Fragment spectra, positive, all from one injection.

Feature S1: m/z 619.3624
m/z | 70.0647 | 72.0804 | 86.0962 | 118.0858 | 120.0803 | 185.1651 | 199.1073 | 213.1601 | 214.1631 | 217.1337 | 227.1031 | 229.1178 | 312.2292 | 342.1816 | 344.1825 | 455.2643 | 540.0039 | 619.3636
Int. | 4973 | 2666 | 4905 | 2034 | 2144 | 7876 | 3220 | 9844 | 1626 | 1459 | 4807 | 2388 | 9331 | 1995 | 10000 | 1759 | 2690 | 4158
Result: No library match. No formula scored well. By mass alone: 120.0803 C8H10N+, 118.0858 C5H12NO2+, 86.0962 C5H12N+, 72.0804 C4H10N+, 70.0647 C4H8N+. Observed at 451 s.

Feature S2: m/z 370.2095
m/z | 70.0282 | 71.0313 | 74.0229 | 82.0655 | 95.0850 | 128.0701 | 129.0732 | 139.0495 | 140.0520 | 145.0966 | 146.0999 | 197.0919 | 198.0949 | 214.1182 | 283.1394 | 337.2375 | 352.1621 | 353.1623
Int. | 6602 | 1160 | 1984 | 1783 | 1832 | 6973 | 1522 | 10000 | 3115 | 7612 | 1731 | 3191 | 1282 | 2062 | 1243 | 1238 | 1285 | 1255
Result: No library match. No formula scored well. By mass alone: 145.0966 C6H13N2O2+, 139.0495 C6H7N2O2+, 128.0701 C6H10NO2+, 95.0850 C7H11+, 82.0655 C5H8N+, 74.0229 C2H4NO2+, 70.0282 C3H4NO+. Observed at 576 s.

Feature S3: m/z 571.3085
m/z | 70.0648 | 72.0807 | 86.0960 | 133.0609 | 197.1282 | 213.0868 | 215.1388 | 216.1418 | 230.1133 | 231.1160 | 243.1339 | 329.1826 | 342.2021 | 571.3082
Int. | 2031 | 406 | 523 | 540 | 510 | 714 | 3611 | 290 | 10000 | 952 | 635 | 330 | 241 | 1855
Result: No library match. No formula scored well. By mass alone: 86.0960 C5H12N+, 70.0648 C4H8N+. Observed at 173 s.

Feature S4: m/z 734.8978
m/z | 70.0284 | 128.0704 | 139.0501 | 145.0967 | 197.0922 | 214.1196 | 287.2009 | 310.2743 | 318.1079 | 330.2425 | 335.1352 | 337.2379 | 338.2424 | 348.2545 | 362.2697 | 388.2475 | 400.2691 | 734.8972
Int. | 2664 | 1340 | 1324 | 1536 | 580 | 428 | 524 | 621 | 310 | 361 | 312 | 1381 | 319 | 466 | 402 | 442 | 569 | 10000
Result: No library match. No formula scored well. By mass alone: 145.0967 C6H13N2O2+, 139.0501 C6H7N2O2+, 128.0704 C6H10NO2+, 70.0284 C3H4NO+. Observed at 633 s.

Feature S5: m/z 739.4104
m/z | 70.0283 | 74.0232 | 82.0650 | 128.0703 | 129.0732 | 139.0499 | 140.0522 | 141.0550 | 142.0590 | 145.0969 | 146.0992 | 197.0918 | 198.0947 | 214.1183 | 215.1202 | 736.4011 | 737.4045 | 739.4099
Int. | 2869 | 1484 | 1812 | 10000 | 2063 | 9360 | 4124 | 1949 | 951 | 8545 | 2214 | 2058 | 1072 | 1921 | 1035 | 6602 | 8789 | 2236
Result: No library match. No formula scored well. By mass alone: 145.0969 C6H13N2O2+, 139.0499 C6H7N2O2+, 128.0703 C6H10NO2+, 82.0650 C5H8N+, 74.0232 C2H4NO2+, 70.0283 C3H4NO+. Observed at 579 s.

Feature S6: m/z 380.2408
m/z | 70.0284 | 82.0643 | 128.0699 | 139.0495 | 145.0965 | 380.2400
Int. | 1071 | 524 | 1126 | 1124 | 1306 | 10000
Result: C19H35NNaO5+; most likely C19H35NO5 as [M+Na]+. No structure assigned. Another ion of the same compound would help confirm this. Confidence 0.92. Observed at 581 s.
Peak formulas, by exact mass: 380.2400 = C19H35NNaO5+ (precursor); 128.0699 = C6H10NO2+; 82.0643 = C5H8N+; 70.0284 = C3H4NO+

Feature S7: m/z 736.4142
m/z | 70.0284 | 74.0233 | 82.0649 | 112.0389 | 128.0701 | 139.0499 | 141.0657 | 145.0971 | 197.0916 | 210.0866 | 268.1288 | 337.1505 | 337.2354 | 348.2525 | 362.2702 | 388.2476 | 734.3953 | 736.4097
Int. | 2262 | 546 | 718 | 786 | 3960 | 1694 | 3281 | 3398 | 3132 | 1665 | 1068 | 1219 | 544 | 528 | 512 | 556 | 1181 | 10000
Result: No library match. No formula scored well. By mass alone: 145.0971 C6H13N2O2+, 141.0657 C6H9N2O2+, 139.0499 C6H7N2O2+, 128.0701 C6H10NO2+, 112.0389 C5H6NO2+, 82.0649 C5H8N+, 74.0233 C2H4NO2+, 70.0284 C3H4NO+. Observed at 536 s.

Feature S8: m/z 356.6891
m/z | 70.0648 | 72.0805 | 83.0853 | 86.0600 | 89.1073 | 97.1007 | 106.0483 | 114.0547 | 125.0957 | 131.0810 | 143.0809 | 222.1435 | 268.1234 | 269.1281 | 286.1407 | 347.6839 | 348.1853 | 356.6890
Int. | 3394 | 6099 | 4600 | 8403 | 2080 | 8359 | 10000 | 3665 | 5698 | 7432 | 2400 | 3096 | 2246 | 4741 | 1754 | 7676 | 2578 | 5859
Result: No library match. No formula scored well. By mass alone: 143.0809 C6H11N2O2+, 131.0810 C5H11N2O2+, 125.0957 C8H13O+, 114.0547 C5H8NO2+, 97.1007 C7H13+, 89.1073 C4H13N2+, 86.0600 C4H8NO+, 83.0853 C6H11+, 72.0805 C4H10N+, 70.0648 C4H8N+. Observed at 284 s.

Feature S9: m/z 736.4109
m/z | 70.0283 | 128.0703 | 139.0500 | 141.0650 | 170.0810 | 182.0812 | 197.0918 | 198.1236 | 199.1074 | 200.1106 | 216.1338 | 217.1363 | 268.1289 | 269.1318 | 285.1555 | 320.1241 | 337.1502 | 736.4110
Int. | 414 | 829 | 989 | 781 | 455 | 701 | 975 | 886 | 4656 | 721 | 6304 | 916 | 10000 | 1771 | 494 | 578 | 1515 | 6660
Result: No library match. No formula scored well. By mass alone: 141.0650 C6H9N2O2+, 139.0500 C6H7N2O2+, 128.0703 C6H10NO2+. Observed at 564 s.

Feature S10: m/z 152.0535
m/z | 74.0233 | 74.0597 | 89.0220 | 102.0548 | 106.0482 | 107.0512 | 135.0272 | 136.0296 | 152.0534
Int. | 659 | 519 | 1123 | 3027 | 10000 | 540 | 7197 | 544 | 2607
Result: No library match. No formula scored well. Mass differences fit NH3 to 135.0272, CH2O2 to 106.0482. By mass alone: 102.0548 C4H8NO2+, 74.0597 C3H8NO+, 74.0233 C2H4NO2+. Observed at 216 s.

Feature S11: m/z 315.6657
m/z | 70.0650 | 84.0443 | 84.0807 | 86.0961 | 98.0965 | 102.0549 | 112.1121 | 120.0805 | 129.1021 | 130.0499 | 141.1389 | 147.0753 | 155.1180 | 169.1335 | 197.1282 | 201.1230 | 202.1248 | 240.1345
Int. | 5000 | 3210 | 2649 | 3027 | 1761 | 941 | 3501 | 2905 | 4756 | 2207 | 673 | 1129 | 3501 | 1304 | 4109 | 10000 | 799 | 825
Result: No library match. No formula scored well. By mass alone: 112.1121 C7H14N+, 102.0549 C4H8NO2+, 98.0965 C6H12N+, 86.0961 C5H12N+, 84.0807 C5H10N+, 84.0443 C4H6NO+, 70.0650 C4H8N+. Observed at 223 s.

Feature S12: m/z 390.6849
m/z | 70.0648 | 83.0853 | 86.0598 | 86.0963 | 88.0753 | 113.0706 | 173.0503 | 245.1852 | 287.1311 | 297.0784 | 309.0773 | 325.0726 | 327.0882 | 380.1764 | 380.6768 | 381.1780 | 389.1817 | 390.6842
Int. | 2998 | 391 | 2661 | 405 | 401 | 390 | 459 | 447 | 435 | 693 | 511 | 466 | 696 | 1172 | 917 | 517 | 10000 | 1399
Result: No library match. No formula scored well. By mass alone: 86.0598 C4H8NO+, 70.0648 C4H8N+. Observed at 202 s.

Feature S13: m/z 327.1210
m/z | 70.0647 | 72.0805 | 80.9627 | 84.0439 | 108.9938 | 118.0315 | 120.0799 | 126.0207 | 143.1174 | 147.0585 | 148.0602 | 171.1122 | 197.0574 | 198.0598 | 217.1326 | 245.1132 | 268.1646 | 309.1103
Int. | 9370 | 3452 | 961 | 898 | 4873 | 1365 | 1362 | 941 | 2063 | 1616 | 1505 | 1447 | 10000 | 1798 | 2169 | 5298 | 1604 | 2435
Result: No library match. No formula scored well. Mass differences fit H2O to 309.1103, C6H12O6 to 147.0585. By mass alone: 171.1122 C8H15N2O2+, 148.0602 C5H10NO4+, 143.1174 C7H15N2O+, 120.0799 C8H10N+, 84.0439 C4H6NO+, 72.0805 C4H10N+, 70.0647 C4H8N+. Observed at 283 s.

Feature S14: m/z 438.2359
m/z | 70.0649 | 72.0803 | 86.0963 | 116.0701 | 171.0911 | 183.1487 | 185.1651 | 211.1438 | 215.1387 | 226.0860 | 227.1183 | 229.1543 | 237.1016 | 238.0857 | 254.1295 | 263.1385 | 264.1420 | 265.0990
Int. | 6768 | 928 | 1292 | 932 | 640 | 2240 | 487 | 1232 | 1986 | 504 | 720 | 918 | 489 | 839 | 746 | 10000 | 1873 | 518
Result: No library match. No formula scored well. By mass alone: 171.0911 C11H11N2+, 116.0701 C5H10NO2+, 86.0963 C5H12N+, 72.0803 C4H10N+, 70.0649 C4H8N+. Observed at 317 s.

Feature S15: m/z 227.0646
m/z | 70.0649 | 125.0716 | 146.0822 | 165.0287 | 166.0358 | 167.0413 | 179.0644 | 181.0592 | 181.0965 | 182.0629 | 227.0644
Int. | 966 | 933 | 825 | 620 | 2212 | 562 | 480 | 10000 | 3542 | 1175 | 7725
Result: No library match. No formula scored well. Mass differences fit CH2O2 to 181.0592. By mass alone: 70.0649 C4H8N+. Observed at 175 s.

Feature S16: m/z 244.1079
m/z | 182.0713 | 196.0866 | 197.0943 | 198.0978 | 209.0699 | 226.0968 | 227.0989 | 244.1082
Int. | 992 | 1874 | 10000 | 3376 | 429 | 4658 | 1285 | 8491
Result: C13H14N3O2+; most likely C13H13N3O2 as [M+H]+. No structure assigned. Confidence 0.79. Observed at 490 s.
Peak formulas, by exact mass: 244.1082 = C13H14N3O2+ (precursor); 226.0968 = C13H12N3O+ loss of H2O; 209.0699 = C13H9N2O+ loss of H2O + NH3; 197.0943 = C12H11N3+•; 196.0866 = C12H10N3+ loss of CH4O2; 182.0713 = C11H8N3+ loss of C2H6O2

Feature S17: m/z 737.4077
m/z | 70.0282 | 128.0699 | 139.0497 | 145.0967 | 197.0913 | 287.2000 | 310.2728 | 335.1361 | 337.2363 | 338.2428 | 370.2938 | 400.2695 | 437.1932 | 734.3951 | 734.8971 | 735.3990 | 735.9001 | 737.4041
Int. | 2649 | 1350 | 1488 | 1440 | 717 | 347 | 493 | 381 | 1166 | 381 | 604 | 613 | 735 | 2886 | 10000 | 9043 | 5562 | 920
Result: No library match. No formula scored well. By mass alone: 145.0967 C6H13N2O2+, 139.0497 C6H7N2O2+, 70.0282 C3H4NO+. Observed at 633 s.

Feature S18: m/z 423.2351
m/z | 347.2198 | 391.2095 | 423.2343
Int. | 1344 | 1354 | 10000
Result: Best ion formula, uncertain: C21H36NaO7+. Confidence 0.81. Observed at 623 s.
Peak formulas, by exact mass: 423.2343 = C21H36NaO7+ (precursor); 391.2095 = C20H32NaO6+ loss of CH4O

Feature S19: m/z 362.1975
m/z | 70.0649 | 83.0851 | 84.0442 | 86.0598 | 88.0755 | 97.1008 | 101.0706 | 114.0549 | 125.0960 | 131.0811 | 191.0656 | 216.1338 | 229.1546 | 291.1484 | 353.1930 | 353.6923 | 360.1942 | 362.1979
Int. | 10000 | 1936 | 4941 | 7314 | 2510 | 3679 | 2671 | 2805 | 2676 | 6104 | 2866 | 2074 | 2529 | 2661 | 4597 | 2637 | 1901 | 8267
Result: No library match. No formula scored well. By mass alone: 131.0811 C5H11N2O2+, 125.0960 C8H13O+, 114.0549 C5H8NO2+, 101.0706 C4H9N2O+, 97.1008 C7H13+, 88.0755 C4H10NO+, 86.0598 C4H8NO+, 84.0442 C4H6NO+, 83.0851 C6H11+, 70.0649 C4H8N+. Observed at 189 s.

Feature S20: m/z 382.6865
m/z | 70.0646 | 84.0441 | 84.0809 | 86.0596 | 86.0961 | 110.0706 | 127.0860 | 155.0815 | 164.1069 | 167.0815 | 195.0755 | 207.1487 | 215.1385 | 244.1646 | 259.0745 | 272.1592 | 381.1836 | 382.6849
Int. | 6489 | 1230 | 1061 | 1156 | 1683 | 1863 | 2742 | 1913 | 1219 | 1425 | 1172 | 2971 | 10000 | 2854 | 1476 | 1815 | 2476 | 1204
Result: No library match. No formula scored well. By mass alone: 167.0815 C8H11N2O2+, 164.1069 C10H14NO+, 155.0815 C7H11N2O2+, 127.0860 C6H11N2O+, 110.0706 C5H8N3+, 86.0961 C5H12N+, 86.0596 C4H8NO+, 84.0809 C5H10N+, 84.0441 C4H6NO+, 70.0646 C4H8N+. Observed at 84 s.

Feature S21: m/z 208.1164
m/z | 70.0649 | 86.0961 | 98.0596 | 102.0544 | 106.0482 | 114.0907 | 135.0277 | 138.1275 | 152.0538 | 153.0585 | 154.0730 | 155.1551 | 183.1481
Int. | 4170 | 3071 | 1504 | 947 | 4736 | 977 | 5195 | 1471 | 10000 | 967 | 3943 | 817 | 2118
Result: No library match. No formula scored well. Mass differences fit C4H8 to 152.0538. By mass alone: 138.1275 C9H16N+, 114.0907 C6H12NO+, 102.0544 C4H8NO2+, 86.0961 C5H12N+, 70.0649 C4H8N+. Observed at 218 s.

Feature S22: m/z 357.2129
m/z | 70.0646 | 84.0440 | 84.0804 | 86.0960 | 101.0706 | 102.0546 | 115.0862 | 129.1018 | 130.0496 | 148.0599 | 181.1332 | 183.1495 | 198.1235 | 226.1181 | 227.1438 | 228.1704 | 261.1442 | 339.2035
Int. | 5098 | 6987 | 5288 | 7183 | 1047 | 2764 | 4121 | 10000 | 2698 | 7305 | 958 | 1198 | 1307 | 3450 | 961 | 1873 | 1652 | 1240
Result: C16H29N4O5+; most likely C16H28N4O5 as [M+H]+. No structure assigned. Confidence 0.86. Observed at 196 s.
Peak formulas, by exact mass: 261.1442 = C11H21N2O5+ loss of C5H8N2; 228.1704 = C11H22N3O2+; 226.1181 = C10H16N3O3+; 198.1235 = C9H16N3O2+; 183.1495 = C10H19N2O+; 181.1332 = C10H17N2O+; 148.0599 = C5H10NO4+; 130.0496 = C5H8NO3+; 129.1018 = C6H13N2O+; 115.0862 = C5H11N2O+; 102.0546 = C4H8NO2+; 101.0706 = C4H9N2O+; 86.0960 = C5H12N+; 84.0804 = C5H10N+; 84.0440 = C4H6NO+; 70.0646 = C4H8N+

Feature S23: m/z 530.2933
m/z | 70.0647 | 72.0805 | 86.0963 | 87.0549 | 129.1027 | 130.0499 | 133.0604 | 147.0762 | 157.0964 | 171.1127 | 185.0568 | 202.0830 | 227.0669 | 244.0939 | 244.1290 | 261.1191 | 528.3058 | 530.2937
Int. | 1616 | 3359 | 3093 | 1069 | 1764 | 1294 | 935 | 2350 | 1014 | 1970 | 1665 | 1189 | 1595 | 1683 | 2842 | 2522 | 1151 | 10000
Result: [M+H]+ of C22H39N7O8; a weak lead is CCC(C)C(N)C(=O)NCC(=O)NC(C(=O)NC(CC(N)=O)C(=O)NC(CCC(N)=O)C(=O)O)C(C)C or something close to it. Likely class: Polypeptides. Confidence 0.51. Observed at 71 s.
Structure candidates for C22H39N7O8 [M+H]+, most likely first: CCC(C)C(N)C(=O)NCC(=O)NC(C(=O)NC(CC(N)=O)C(=O)NC(CCC(N)=O)C(=O)O)C(C)C (0.31); none of these (0.69)
Peak formulas, by exact mass: 530.2937 = C22H40N7O8+ (precursor); 261.1191 = C9H17N4O5+; 244.0939 = C10H10N7O+; 227.0669 = C10H7N6O+; 202.0830 = C8H8N7+; 185.0568 = C8H5N6+; 171.1127 = C8H15N2O2+; 157.0964 = C7H13N2O2+; 147.0762 = C5H11N2O3+; 133.0604 = C4H9N2O3+; 130.0499 = C5H8NO3+; 129.1027 = C6H13N2O+; 87.0549 = C3H7N2O+; 86.0963 = C5H12N+; 72.0805 = C4H10N+; 70.0647 = C4H8N+

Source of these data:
Source: Burkholderia cenocepacia
Acquired on: impact II
Strain: J2315
Method: positive mode, impact II
Extract: C18 SPE
Medium: M9 minimal medium
Title: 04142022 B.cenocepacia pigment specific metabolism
